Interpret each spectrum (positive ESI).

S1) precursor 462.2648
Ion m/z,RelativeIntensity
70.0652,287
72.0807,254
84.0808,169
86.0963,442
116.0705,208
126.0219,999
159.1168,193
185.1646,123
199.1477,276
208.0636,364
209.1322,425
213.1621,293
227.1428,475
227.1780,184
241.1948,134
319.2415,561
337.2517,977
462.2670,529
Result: Peaks explained: 337.2517 C24H33O+, 319.2415 C24H31+, 126.0219 C2H8NO3S+. Best ion formula, uncertain: C26H40NO4S+. Estimated probability 0.64. Retention time: 201 s.

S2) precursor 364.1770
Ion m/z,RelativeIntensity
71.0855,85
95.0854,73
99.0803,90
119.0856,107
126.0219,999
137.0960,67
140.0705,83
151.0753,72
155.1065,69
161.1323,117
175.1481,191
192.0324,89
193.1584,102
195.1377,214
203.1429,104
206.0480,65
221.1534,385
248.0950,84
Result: Best ion formula, uncertain: C16H30NO6S+. Another ion of the same compound would help confirm this. Estimated probability 0.75. Retention time: 203 s.

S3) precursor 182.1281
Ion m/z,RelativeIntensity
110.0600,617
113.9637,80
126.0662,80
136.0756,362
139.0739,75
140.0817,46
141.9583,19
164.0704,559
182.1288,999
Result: Mass differences fit C4H8 to 126.0662. Best ion formula, uncertain: C9H16N3O+. May be an in-source fragment. Estimated probability 0.65. Retention time: 203 s.

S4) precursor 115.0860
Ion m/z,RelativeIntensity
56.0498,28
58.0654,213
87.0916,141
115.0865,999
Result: Mass differences fit CO to 87.0916. [M+H]+ of C5H10N2O; best candidate, uncertain: 1,3-Dimethyl-2-imidazolidinone, CN1CCN(C)C1=O. Estimated probability 0.68. Retention time: 205 s.
Structure candidates for C5H10N2O [M+H]+, most likely first: 0.68 1,3-Dimethyl-2-imidazolidinone, CN1CCN(C)C1=O; 0.07 1-methylpiperazin-2-one, CN1CCNCC1=O; 0.25 something else

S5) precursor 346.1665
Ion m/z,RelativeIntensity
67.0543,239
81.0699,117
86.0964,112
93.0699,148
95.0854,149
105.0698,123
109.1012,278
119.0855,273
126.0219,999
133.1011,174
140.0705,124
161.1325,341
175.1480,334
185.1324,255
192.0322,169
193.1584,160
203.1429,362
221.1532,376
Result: Main product ions: 221.1532 C14H21O2+, 203.1429 C14H19O+, 175.1480 C13H19+, 161.1325 C12H17+, 126.0219 C2H8NO3S+, 109.1012 C8H13+. Tentatively the lipid FA 14:3;O amide of taurine (C16H27NO5S, [M+H]+). Estimated probability 0.57. Retention time: 206 s.

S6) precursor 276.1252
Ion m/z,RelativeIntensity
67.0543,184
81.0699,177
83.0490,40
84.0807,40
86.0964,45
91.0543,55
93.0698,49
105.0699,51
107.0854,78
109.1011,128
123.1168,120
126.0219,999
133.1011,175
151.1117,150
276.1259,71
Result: Fragment formulas: 126.0219 C2H8NO3S+, 81.0699 C6H9+, 67.0543 C5H7+. Tentatively the lipid FA 10:1;O amide of taurine (C12H23NO5S, [M+H-H2O]+). Estimated probability 0.54. Retention time: 207 s.

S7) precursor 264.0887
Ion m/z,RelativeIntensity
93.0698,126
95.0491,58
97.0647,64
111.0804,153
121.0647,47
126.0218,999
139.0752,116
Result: Tentatively the lipid FA 8:2;O amide of taurine (C10H17NO5S, [M+H]+). Estimated probability 0.56. Retention time: 208 s.

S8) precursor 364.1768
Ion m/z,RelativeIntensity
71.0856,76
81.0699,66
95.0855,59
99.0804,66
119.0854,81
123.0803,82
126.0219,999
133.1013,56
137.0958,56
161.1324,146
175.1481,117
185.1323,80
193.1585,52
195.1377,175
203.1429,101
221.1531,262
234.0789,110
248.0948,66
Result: Tentatively the lipid FA 14:2;O2 amide of taurine (C16H29NO6S, [M+H]+). A better scan would help confirm this. Estimated probability 0.63. Retention time: 209 s.

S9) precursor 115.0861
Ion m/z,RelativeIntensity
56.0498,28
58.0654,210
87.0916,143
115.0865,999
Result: Mass differences fit CO to 87.0916. Fragment formulas: 87.0916 C4H11N2+, 58.0654 C3H8N+, 56.0498 C3H6N+. [M+H]+ of C5H10N2O; best candidate, uncertain: 1,3-Dimethyl-2-imidazolidinone, CN1CCN(C)C1=O. Estimated probability 0.68. Retention time: 210 s.
Structure candidates for C5H10N2O [M+H]+, most likely first: 0.68 1,3-Dimethyl-2-imidazolidinone, CN1CCN(C)C1=O; 0.07 1-methylpiperazin-2-one, CN1CCNCC1=O; 0.25 something else

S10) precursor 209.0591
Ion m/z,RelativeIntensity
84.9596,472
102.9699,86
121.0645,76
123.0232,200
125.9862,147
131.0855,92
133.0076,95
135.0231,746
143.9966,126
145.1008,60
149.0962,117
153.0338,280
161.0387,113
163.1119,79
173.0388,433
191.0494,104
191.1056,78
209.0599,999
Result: Mass differences fit H2O to 191.0494, 2 H2O to 173.0388. Small ions: 131.0855 C10H11+. Retention time: 214 s.

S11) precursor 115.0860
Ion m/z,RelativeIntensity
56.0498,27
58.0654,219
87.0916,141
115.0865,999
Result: Mass differences fit CO to 87.0916. [M+H]+ of C5H10N2O; best candidate, uncertain: 1,3-Dimethyl-2-imidazolidinone, CN1CCN(C)C1=O. Estimated probability 0.68. Retention time: 216 s.
Structure candidates for C5H10N2O [M+H]+, most likely first: 0.68 1,3-Dimethyl-2-imidazolidinone, CN1CCN(C)C1=O; 0.07 1-methylpiperazin-2-one, CN1CCNCC1=O; 0.25 something else

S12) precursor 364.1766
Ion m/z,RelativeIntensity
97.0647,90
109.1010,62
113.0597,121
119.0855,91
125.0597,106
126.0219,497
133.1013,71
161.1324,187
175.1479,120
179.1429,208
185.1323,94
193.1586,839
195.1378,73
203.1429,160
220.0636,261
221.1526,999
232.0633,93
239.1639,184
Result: Likely formula C16H29NO6S ([M+H]+, ion C16H30NO6S+). Class: Fatty Acyls. Estimated probability 0.89. Retention time: 216 s.
Structure candidates for C16H29NO6S [M+H]+, most likely first: 0.15 CCCCCC(=O)CCC(=O)CCCCC(=O)NCCS(=O)(=O)O (in silico); 0.03 CCCCCC(=O)CCCC(=O)CCCC(=O)NCCS(=O)(=O)O (in silico); 0.82 something else

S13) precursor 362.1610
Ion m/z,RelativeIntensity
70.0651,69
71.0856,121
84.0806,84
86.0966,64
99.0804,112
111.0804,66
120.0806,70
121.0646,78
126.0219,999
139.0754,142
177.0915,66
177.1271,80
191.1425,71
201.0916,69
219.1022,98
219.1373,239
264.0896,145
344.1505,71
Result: Best ion formula, uncertain: C16H28NO6S+. Another ion of the same compound would help confirm this. Estimated probability 0.63. Retention time: 220 s.

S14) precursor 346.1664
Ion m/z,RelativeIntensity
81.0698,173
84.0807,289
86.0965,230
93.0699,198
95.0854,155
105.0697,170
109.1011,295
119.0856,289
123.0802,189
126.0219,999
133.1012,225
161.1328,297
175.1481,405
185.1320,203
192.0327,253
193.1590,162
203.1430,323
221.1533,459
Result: Tentatively the lipid FA 14:3;O amide of taurine (C16H27NO5S, [M+H]+). Estimated probability 0.55. Retention time: 220 s.

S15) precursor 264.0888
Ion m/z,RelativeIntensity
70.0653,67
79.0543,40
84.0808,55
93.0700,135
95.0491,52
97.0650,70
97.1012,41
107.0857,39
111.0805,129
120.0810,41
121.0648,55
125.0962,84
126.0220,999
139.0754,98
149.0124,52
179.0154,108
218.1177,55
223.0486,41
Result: Assigned ions: 179.0154 C9H7O2S+, 126.0220 C2H8NO3S+, 111.0805 C7H11O+, 93.0700 C7H9+. Tentatively the lipid FA 8:2;O amide of taurine (C10H17NO5S, [M+H]+). Estimated probability 0.54. Retention time: 220 s.

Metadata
Source: Nasua nasua
Acquired on: Q Exactive
Study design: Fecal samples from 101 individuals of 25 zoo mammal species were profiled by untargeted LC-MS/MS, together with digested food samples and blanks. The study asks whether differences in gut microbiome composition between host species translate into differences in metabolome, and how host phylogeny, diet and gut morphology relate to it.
Run details: extract: 50% methanol; method: LC-MS/MS, Q Exactive, DDA; material: feces
Project: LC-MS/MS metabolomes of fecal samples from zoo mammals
